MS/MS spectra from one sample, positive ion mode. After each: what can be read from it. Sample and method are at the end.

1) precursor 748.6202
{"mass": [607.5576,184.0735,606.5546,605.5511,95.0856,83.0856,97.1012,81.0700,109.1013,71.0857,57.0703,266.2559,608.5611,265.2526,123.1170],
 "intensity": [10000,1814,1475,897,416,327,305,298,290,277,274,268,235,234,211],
 "ion": ["","C5H15NO4P+","","C39H73O4+","C7H11+","","","","","","","","","",""]}
Call: C42H87NO7P+; most likely C42H86NO7P as [M+H]+. No structure assigned. Class: Glycerophospholipids.

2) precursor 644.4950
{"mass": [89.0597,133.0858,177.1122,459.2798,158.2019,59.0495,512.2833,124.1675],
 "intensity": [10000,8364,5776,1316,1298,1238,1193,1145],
 "ion": ["C4H9O2+","C6H13O3+","C8H17O4+","C20H43O11+","","C3H7O+","",""]}
Call: C32H70NO11+; most likely C32H66O11 as [M+NH4]+. No structure assigned. Class: Organooxygen compounds.
Structure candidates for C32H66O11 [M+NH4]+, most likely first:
- 0.37 CCCCCCCCCCCCOCCOCCOCCOCCOCCOCCOCCOCCOCCOCCO
- 0.06 CC(C)CC(C)CC(CC(C)C)OCCOCCOCCOCCOCCOCCOCCOCCOCCOCCO
- 0.04 CCCCCCCCCCC(C)OCCOCCOCCOCCOCCOCCOCCOCCOCCOCCO (in silico)
- 0.53 not listed

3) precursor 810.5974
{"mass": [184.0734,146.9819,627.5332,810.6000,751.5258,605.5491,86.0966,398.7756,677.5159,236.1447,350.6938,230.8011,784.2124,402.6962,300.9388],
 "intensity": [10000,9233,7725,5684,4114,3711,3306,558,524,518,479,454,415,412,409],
 "ion": ["","C2H5NaO4P+","","C44H86NNaO8P+ precursor","C41H77NaO8P+ loss of C3H9N","","C5H12N+","","","","","","","",""]}
Call: Ion formula probably C44H86NNaO8P+. Class: Glycerophospholipids. Another ion of the same compound would help confirm this.

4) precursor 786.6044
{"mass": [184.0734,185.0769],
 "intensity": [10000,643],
 "ion": ["C5H15NO4P+",""]}
Call: The ion is C44H85NO8P+. Class: Glycerophospholipids. A better scan would help confirm this.

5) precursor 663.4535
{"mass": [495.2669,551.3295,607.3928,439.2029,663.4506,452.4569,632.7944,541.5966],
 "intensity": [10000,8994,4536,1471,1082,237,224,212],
 "ion": ["C30H40O4P+","C34H48O4P+","C38H56O4P+ loss of C4H8","C26H32O4P+","C42H64O4P+ precursor","","",""]}
Call: Likely Tris(2,4-di-tert-butylphenyl)phosphate, CC(C)(C)c1ccc(OP(=O)(Oc2ccc(C(C)(C)C)cc2C(C)(C)C)Oc2ccc(C(C)(C)C)cc2C(C)(C)C)c(C(C)(C)C)c1 (C42H63O4P, [M+H]+). Class: Organic phosphoric acids and derivatives.
Structure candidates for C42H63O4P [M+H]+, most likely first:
- 0.80 Tris(2,4-di-tert-butylphenyl)phosphate, CC(C)(C)c1ccc(OP(=O)(Oc2ccc(C(C)(C)C)cc2C(C)(C)C)Oc2ccc(C(C)(C)C)cc2C(C)(C)C)c(C(C)(C)C)c1
- 0.04 tris(3,5-ditert-butylphenyl) phosphate, CC(C)(C)c1cc(OP(=O)(Oc2cc(C(C)(C)C)cc(C(C)(C)C)c2)Oc2cc(C(C)(C)C)cc(C(C)(C)C)c2)cc(C(C)(C)C)c1
- 0.16 not listed

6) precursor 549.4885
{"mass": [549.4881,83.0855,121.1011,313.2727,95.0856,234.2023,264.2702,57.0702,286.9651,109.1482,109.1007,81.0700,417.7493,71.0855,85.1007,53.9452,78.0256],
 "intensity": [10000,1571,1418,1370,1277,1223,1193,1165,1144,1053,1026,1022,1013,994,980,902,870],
 "ion": ["C35H65O4+ precursor","C6H11+","C9H13+","C19H37O3+","C7H11+","","","C4H9+","","","C8H13+","C6H9+","","C5H11+","C6H13+","",""]}
Call: Ion formula probably C35H65O4+.

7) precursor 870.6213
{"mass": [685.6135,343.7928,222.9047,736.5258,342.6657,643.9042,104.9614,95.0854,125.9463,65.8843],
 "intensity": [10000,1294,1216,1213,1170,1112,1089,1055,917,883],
 "ion": ["","","","C40H76NNaO7P+","","","","C7H11+","",""]}
Call: Ion formula probably C46H90NNaO10P+. Another ion of the same compound would help confirm this.

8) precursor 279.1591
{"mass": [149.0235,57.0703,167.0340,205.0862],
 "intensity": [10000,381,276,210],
 "ion": ["C8H5O3+","","",""]}
Call: C16H23O4+; most likely C16H22O4 as [M+H]+. No structure assigned. Class: Benzene and substituted derivatives.
Structure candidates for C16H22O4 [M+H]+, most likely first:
- 0.47 Dibutyl phthalate, CCCCOC(=O)c1ccccc1C(=O)OCCCC
- 0.11 Octyl hydrogen phthalate, CCCCCCCCOC(=O)c1ccccc1C(=O)O
- 0.06 Diisobutyl phthalate, CC(C)COC(=O)c1ccccc1C(=O)OCC(C)C
- 0.05 Butyl isobutyl phthalate, CCCCOC(=O)c1ccccc1C(=O)OCC(C)C
- 0.31 not listed

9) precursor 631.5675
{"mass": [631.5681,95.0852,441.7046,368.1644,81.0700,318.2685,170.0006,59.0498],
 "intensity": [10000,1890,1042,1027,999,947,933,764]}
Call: Ion formula probably C41H75O4+.

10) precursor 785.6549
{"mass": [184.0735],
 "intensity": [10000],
 "ion": ["C5H15NO4P+"]}
Call: Probably SM 40:2;O2, C45H89N2O6P, as [M+H]+.

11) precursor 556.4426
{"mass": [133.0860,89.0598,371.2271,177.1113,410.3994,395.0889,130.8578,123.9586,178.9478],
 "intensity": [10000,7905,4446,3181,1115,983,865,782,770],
 "ion": ["C6H13O3+","C4H9O2+","C16H35O9+","","C26H52NO2+","","","",""]}
Call: [M+NH4]+ of C28H58O9; probably Octaethylene glycol monododecyl ether, CCCCCCCCCCCCOCCOCCOCCOCCOCCOCCOCCOCCO or a near isomer. Class: Organooxygen compounds.
Structure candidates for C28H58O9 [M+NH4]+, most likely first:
- 0.74 Octaethylene glycol monododecyl ether, CCCCCCCCCCCCOCCOCCOCCOCCOCCOCCOCCOCCO
- 0.26 not listed

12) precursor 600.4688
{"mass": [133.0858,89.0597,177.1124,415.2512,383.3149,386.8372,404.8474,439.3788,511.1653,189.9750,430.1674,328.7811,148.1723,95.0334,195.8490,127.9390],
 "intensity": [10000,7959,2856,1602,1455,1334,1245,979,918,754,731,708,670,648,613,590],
 "ion": ["C6H13O3+","C4H9O2+","C8H17O4+","","","","","C27H51O4+","","","","","","C2H7O4+","",""]}
Call: [M+NH4]+ of C30H62O10; probably Polidocanol, CCCCCCCCCCCCOCCOCCOCCOCCOCCOCCOCCOCCOCCO or a near isomer. Class: Organooxygen compounds.
Structure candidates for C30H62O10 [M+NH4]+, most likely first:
- 0.83 Polidocanol, CCCCCCCCCCCCOCCOCCOCCOCCOCCOCCOCCOCCOCCO
- 0.17 not listed

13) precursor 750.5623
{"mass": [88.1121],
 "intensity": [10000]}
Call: By mass alone: 88.1121 C5H14N+. Candidate ion formulas, none certain: C38H82NNaO9P+ (64% of fragment height). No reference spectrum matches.

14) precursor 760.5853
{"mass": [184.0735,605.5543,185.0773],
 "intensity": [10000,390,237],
 "ion": ["C5H15NO4P+","",""]}
Call: Probably PC 34:1, C42H82NO8P, as [M+H]+.

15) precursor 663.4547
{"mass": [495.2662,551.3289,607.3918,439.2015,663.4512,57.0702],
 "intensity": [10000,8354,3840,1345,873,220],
 "ion": ["C30H40O4P+","C34H48O4P+","C38H56O4P+ loss of C4H8","","C42H64O4P+ precursor",""]}
Call: Likely Tris(2,4-di-tert-butylphenyl)phosphate, CC(C)(C)c1ccc(OP(=O)(Oc2ccc(C(C)(C)C)cc2C(C)(C)C)Oc2ccc(C(C)(C)C)cc2C(C)(C)C)c(C(C)(C)C)c1 (C42H63O4P, [M+H]+). Class: Organic phosphoric acids and derivatives.
Structure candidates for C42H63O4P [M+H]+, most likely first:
- 0.80 Tris(2,4-di-tert-butylphenyl)phosphate, CC(C)(C)c1ccc(OP(=O)(Oc2ccc(C(C)(C)C)cc2C(C)(C)C)Oc2ccc(C(C)(C)C)cc2C(C)(C)C)c(C(C)(C)C)c1
- 0.04 tris(3,5-ditert-butylphenyl) phosphate, CC(C)(C)c1cc(OP(=O)(Oc2cc(C(C)(C)C)cc(C(C)(C)C)c2)Oc2cc(C(C)(C)C)cc(C(C)(C)C)c2)cc(C(C)(C)C)c1
- 0.16 not listed

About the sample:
Source: Homo sapiens
MS platform: Thermo Q Exactive Orbitrap
Material: prostate cancer cells
Extract: butanol-methanol 1:1
Genotype: THEM6 knockout 2 (CRISPR)
Strain: 22Rv1
Sample: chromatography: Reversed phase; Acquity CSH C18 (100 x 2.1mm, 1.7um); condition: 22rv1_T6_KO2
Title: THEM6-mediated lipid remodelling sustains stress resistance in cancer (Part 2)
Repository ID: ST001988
